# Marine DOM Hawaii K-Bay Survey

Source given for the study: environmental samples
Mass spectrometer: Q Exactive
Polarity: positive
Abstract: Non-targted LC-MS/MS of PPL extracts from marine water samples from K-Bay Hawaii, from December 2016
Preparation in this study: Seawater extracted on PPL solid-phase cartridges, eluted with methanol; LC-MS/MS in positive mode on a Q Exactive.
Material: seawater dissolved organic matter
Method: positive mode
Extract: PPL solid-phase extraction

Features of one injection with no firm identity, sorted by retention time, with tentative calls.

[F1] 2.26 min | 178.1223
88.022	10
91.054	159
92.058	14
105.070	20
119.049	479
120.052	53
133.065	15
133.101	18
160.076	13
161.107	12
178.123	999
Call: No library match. No confident formula. By mass alone: 91.054 C7H7+.

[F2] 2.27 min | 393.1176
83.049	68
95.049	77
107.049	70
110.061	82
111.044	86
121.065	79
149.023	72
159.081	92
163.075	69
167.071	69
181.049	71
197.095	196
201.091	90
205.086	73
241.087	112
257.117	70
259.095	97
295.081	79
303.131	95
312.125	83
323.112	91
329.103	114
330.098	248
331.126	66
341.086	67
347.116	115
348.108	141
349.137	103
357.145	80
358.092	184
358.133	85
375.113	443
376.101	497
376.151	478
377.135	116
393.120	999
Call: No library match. No confident formula. By mass alone: 110.061 C6H8NO+, 95.049 C6H7O+, 83.049 C5H7O+.

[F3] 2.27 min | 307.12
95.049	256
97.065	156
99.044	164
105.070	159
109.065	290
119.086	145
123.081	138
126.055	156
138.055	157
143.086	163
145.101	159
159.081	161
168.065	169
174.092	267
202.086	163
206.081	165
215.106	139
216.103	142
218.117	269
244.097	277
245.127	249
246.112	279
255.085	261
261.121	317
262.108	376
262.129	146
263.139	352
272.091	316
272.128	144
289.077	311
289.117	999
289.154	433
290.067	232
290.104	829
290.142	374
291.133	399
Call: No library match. No confident formula. By mass alone: 145.101 C11H13+, 143.086 C11H11+, 138.055 C7H8NO2+, 126.055 C6H8NO2+, 123.081 C8H11O+, 119.086 C9H11+, 109.065 C7H9O+, 105.070 C8H9+, 97.065 C6H9O+.

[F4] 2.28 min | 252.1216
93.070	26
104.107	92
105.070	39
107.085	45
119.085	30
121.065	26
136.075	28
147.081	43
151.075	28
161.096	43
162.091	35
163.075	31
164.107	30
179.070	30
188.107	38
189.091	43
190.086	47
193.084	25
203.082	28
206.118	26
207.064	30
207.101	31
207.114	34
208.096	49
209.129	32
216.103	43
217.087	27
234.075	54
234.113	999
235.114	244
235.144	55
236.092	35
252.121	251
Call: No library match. No confident formula. By mass alone: 104.107 C5H14NO+.

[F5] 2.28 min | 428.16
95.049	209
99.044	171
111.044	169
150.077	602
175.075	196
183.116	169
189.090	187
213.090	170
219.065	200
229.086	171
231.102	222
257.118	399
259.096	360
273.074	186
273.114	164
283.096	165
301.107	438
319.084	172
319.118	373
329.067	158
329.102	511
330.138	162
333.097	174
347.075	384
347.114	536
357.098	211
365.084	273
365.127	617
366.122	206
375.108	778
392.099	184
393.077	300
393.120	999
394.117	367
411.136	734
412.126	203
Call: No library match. No confident formula. By mass alone: 150.077 C6H8N5+, 95.049 C6H7O+.

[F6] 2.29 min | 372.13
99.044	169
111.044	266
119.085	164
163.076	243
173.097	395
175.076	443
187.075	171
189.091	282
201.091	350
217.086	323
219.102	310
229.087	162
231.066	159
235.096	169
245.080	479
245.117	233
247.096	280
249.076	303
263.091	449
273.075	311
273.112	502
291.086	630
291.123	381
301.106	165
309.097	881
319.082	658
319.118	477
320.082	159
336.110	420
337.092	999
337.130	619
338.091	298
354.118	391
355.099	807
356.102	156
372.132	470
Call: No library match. No confident formula. By mass alone: 119.085 C9H11+, 111.044 C6H7O2+, 99.044 C5H7O2+.

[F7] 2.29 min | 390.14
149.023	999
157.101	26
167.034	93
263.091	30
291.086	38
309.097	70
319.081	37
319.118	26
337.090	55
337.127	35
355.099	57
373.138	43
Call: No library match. No confident formula.

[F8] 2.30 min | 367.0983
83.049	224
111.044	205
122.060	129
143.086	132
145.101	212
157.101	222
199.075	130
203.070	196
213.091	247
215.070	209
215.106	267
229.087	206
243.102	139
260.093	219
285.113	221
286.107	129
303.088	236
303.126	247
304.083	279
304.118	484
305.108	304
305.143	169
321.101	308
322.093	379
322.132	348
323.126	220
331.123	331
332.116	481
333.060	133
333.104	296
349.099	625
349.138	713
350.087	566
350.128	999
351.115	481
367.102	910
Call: Reads as metal adduct ion. (p = 0.51)

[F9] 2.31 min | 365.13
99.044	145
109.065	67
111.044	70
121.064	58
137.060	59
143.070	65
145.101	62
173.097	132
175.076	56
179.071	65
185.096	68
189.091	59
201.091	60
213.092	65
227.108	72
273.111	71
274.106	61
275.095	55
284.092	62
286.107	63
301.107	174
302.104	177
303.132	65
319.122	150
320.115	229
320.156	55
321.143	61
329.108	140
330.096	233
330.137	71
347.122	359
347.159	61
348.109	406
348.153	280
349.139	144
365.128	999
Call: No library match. No confident formula. By mass alone: 145.101 C11H13+, 143.070 C7H11O3+, 109.065 C7H9O+, 99.044 C5H7O2+.

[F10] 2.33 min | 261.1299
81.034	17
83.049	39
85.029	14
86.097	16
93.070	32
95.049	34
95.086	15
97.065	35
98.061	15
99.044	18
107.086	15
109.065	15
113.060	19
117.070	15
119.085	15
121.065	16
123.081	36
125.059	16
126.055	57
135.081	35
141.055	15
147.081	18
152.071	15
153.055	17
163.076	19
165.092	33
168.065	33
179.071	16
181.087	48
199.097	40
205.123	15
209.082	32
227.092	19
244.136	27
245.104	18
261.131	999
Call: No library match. No confident formula. By mass alone: 135.081 C9H11O+, 123.081 C8H11O+, 121.065 C8H9O+, 119.085 C9H11+, 117.070 C9H9+, 109.065 C7H9O+, 107.086 C8H11+, 97.065 C6H9O+, 95.086 C7H11+, 95.049 C6H7O+, 93.070 C7H9+, 83.049 C5H7O+, 81.034 C5H5O+.

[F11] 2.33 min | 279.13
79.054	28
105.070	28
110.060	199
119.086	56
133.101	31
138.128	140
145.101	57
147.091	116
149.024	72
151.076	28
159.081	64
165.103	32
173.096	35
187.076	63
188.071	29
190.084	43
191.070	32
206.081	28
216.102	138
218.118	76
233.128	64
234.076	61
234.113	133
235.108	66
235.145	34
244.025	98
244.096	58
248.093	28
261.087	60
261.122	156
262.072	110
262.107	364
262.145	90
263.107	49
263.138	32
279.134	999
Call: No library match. No confident formula. By mass alone: 138.128 C9H16N+, 119.086 C9H11+, 110.060 C6H8NO+, 105.070 C8H9+, 79.054 C6H7+.

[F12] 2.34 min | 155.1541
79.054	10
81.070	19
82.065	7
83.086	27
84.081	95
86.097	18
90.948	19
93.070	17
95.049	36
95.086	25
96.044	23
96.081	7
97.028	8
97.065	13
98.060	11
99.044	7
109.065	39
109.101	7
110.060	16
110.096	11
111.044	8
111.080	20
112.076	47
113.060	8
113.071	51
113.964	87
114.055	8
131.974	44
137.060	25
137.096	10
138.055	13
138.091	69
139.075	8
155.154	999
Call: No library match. No confident formula. By mass alone: 110.096 C7H12N+, 109.101 C8H13+, 96.081 C6H10N+, 95.086 C7H11+, 86.097 C5H12N+, 84.081 C5H10N+, 83.086 C6H11+, 82.065 C5H8N+, 81.070 C6H9+.

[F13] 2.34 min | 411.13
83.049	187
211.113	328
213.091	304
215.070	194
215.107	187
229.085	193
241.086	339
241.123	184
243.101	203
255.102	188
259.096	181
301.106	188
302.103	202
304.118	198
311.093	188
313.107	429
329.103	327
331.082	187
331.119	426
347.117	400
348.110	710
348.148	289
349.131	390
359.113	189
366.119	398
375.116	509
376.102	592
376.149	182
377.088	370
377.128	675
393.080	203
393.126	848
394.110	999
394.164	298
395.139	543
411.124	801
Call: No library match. No confident formula. By mass alone: 83.049 C5H7O+.

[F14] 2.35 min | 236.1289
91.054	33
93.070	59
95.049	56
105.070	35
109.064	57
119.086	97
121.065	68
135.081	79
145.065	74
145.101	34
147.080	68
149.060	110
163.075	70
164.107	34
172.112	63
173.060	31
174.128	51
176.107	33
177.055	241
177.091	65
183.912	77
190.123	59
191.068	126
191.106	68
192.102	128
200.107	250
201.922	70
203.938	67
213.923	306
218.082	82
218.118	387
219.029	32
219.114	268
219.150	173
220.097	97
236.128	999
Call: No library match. No confident formula. By mass alone: 174.128 C12H16N+, 172.112 C12H14N+, 164.107 C10H14NO+, 145.101 C11H13+, 135.081 C9H11O+, 119.086 C9H11+, 105.070 C8H9+, 95.049 C6H7O+, 93.070 C7H9+, 91.054 C7H7+.

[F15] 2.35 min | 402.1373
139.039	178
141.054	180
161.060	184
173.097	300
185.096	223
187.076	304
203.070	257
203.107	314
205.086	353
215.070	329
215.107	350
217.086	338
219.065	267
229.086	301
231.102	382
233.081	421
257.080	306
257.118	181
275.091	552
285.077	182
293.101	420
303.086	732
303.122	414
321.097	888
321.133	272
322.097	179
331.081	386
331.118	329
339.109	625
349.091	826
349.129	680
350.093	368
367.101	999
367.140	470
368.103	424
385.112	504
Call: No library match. No confident formula.

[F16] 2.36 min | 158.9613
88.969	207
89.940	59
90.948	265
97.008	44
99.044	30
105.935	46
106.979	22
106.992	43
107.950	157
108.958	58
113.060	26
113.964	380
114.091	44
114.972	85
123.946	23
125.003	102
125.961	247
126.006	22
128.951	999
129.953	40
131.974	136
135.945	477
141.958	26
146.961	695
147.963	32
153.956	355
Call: Reads as inorganic or metal-containing ion. (p = 0.80)
